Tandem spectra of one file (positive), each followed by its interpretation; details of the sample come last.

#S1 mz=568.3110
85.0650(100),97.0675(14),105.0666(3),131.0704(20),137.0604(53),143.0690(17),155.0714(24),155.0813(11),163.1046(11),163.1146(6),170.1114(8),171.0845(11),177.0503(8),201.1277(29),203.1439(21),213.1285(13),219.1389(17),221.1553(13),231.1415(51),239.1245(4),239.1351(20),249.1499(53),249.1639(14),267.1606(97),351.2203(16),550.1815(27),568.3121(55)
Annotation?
The ion is C29H46NO10+. A better scan would help confirm this. (p = 0.96). Eluted at 4.0 min.
Annotated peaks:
85.0650: C5H9O+
131.0704: C6H11O3+
137.0604: C8H9O2+
143.0690: C7H11O3+
155.0714: C8H11O3+
201.1277: C14H17O+
203.1439: C14H19O+
213.1285: C15H17O+
219.1389: C14H19O2+
221.1553: C14H21O2+
249.1499: C15H21O3+
249.1639: C19H21+
267.1606: C15H23O4+
351.2203: C20H31O5+
568.3121: precursor

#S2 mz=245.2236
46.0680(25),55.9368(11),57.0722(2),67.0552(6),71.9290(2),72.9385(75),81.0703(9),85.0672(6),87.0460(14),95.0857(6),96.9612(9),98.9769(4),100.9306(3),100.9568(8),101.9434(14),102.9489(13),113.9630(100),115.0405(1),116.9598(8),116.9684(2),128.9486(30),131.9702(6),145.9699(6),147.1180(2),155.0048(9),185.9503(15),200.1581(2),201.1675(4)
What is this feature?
Small ions: 81.0703 C6H9+, 67.0552 C5H7+. Eluted at 4.0 min.

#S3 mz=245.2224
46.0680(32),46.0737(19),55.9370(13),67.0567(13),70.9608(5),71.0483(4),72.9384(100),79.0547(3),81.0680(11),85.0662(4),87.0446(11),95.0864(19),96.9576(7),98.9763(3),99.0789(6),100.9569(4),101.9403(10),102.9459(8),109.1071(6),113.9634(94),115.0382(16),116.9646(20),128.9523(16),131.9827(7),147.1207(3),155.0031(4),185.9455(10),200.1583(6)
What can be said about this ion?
Small ions: 95.0864 C7H11+, 87.0446 C4H7O2+. Eluted at 4.1 min.

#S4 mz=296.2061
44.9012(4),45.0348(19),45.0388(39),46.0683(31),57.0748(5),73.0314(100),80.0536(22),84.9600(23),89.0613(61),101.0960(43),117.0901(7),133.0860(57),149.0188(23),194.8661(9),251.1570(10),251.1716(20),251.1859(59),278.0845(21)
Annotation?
Mass differences fit CH3NO to 251.1859. Small ions: 89.0613 C4H9O2+, 45.0348 C2H5O+. Possible markers: 89.0613 (polyethylene glycol unit). Eluted at 4.1 min.

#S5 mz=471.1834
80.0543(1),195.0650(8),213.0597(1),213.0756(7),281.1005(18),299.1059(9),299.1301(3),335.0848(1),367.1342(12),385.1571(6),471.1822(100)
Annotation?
Likely CC(O)CC(=O)OC(C)CC(=O)OC(C)CC(=O)OC(C)CC(=O)OC(C)CC(=O)O (C20H32O11, [M+Na]+). Class: Carboxylic acids and derivatives. (p = 0.76). Eluted at 4.2 min.
Annotated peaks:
213.0597: C6H13O8+
299.1301: C18H19O4+
367.1342: C16H24NaO8+
471.1822: precursor
Chance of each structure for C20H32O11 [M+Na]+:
0.76 CC(O)CC(=O)OC(C)CC(=O)OC(C)CC(=O)OC(C)CC(=O)OC(C)CC(=O)O
0.24 something else

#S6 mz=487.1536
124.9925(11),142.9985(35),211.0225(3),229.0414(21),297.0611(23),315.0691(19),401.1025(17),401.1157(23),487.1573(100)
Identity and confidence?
Tentative composition C20H32KO11+. This ion alone may not settle the call. (p = 0.72). Eluted at 4.2 min.
Annotated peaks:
142.9985: C5H3O5+
211.0225: C9H7O6+
229.0414: C15H10K+
297.0611: C8H18KO9+
315.0691: C13H15O9+
401.1025: C19H22KO7+ (loss of CH10O4)
487.1573: precursor

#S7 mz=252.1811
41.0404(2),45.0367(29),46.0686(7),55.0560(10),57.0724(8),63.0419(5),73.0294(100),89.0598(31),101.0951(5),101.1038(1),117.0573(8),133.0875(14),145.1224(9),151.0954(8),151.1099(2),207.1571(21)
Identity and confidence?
[M+NH4]+ of C11H22O5; a weak lead is 2-[2-(2-butoxyethoxy)ethoxy]ethyl formate, CCCCOCCOCCOCCOC=O or something close to it. Class: Carboxylic acids and derivatives. (p = 0.52). Eluted at 4.2 min.
Annotated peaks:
73.0294: C3H5O2+
89.0598: C4H9O2+
101.0951: C6H13O+
133.0875: C6H13O3+
145.1224: C8H17O2+
151.0954: C6H15O4+
Chance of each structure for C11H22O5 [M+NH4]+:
0.42 2-[2-(2-butoxyethoxy)ethoxy]ethyl formate, CCCCOCCOCCOCCOC=O
0.58 something else

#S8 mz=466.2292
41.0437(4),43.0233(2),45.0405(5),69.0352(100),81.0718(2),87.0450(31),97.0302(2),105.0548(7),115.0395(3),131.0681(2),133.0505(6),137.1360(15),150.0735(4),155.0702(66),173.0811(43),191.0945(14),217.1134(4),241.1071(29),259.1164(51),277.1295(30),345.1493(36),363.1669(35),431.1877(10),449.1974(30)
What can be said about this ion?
Tentatively CC(O)CC(=O)OC(C)CC(=O)OC(C)CC(=O)OC(C)CC(=O)OC(C)CC(=O)O (C20H32O11, [M+NH4]+). Class: Carboxylic acids and derivatives. (p = 0.65). Eluted at 4.2 min.
Annotated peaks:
69.0352: C4H5O+
87.0450: C4H7O2+
105.0548: C4H9O3+
133.0505: C5H9O4+
155.0702: C8H11O3+
173.0811: C8H13O4+
241.1071: C12H17O5+
259.1164: C12H19O6+
277.1295: C12H21O7+
363.1669: C16H27O9+
431.1877: C20H31O10+ (loss of H2O + NH3)
Chance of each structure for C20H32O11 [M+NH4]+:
0.65 CC(O)CC(=O)OC(C)CC(=O)OC(C)CC(=O)OC(C)CC(=O)OC(C)CC(=O)O
0.35 something else

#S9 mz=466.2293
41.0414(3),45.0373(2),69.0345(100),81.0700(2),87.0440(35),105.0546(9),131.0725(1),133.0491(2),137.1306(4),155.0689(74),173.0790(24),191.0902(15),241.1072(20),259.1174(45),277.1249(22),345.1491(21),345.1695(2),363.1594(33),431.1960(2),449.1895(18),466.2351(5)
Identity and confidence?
Tentatively CC(O)CC(=O)OC(C)CC(=O)OC(C)CC(=O)OC(C)CC(=O)OC(C)CC(=O)O (C20H32O11, [M+NH4]+). Class: Carboxylic acids and derivatives. (p = 0.66). Eluted at 4.2 min.
Annotated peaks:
69.0345: C4H5O+
87.0440: C4H7O2+
105.0546: C4H9O3+
191.0902: C8H15O5+
241.1072: C12H17O5+
259.1174: C12H19O6+
Chance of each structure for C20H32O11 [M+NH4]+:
0.66 CC(O)CC(=O)OC(C)CC(=O)OC(C)CC(=O)OC(C)CC(=O)OC(C)CC(=O)O
0.34 something else

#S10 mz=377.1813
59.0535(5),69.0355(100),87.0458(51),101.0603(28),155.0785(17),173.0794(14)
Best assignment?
The ion is C17H29O9+. This ion alone may not settle the call. Much of the strong signal is not assigned to this ion. Eluted at 4.2 min.

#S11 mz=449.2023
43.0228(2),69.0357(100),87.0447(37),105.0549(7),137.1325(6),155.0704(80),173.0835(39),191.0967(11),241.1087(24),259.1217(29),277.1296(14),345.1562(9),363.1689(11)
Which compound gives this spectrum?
The ion is C20H33O11+. Eluted at 4.2 min.

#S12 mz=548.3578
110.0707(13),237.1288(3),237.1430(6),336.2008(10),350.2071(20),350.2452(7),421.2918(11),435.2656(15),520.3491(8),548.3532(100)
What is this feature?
C27H46N7O5+; most likely C27H45N7O5 as [M+H]+. No structure assigned. A better scan would help confirm this. (p = 0.72). Eluted at 4.2 min.
Annotated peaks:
110.0707: C5H8N3+
350.2071: C18H28N3O4+
548.3532: precursor

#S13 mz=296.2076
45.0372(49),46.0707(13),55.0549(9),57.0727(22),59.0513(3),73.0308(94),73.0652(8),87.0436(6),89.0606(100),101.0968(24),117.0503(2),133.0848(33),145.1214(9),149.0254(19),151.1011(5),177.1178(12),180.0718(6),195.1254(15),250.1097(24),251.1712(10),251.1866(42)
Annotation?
C13H30NO6+; most likely C13H26O6 as [M+NH4]+. No structure assigned. Eluted at 4.3 min.

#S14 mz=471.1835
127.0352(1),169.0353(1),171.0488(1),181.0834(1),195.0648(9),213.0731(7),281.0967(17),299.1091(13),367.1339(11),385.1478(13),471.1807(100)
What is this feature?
The ion is C20H32NaO11+. Class: Carboxylic acids and derivatives. (p = 1.00). Eluted at 4.3 min.
Annotated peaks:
127.0352: C4H8NaO3+
169.0353: C4H9O7+
171.0488: C4H11O7+
181.0834: C8H14NaO3+
213.0731: C8H14NaO5+
299.1091: C12H20NaO7+
367.1339: C16H24NaO8+
471.1807: precursor

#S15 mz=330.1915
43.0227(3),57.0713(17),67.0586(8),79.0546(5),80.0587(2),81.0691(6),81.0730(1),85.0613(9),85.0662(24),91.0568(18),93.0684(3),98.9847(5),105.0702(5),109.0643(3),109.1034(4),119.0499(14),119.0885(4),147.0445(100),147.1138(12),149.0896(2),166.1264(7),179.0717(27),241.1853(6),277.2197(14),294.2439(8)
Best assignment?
Small ions: 105.0702 C8H9+, 85.0662 C5H9O+, 57.0713 C4H9+. Eluted at 4.3 min.

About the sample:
Source given for the study: unidentified soil organisms
Mass spectrometer: TripleTOF 5600
Method: positive mode, TripleTOF 5600
Material: soil
Project: Nitrogen deposition soil samples
